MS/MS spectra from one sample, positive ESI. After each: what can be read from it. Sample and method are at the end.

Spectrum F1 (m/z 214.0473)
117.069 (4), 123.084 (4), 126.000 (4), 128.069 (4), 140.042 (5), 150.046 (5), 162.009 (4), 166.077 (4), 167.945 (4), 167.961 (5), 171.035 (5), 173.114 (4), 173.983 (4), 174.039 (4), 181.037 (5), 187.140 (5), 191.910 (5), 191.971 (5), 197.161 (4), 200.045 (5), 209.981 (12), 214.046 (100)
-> Composition C10H9NNaO3+; not identified further. Another ion of the same compound would help confirm this. Observed at 2.4 min.

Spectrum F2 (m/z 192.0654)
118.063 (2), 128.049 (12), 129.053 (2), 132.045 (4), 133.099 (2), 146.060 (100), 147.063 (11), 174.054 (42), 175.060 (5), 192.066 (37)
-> Ion C10H10NO3+, likely [M+H]+ of C10H9NO3; structure open. This scan alone may not settle the call. Observed at 2.4 min.
Fragment ions: m/z 128.049 C9H6N+; m/z 132.045 C8H6NO+; m/z 146.060 C9H8NO+; m/z 174.054 C10H8NO2+; m/z 192.066 C10H10NO3+ precursor

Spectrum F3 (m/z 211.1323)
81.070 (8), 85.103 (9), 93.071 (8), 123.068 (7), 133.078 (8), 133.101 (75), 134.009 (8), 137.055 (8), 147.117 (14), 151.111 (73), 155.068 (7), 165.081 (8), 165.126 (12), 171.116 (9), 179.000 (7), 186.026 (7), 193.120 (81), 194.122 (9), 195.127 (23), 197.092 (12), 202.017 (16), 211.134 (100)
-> Composition C12H19O3+; not identified further. Observed at 2.4 min.

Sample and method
Organism: Mus musculus
Acquired on: maXis
Study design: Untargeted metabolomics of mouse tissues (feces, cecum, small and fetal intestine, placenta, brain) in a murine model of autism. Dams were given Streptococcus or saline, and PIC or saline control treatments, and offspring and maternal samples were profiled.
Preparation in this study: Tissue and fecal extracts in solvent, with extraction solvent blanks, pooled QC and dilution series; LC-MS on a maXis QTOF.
Study: CalTech murine model autism study
MassIVE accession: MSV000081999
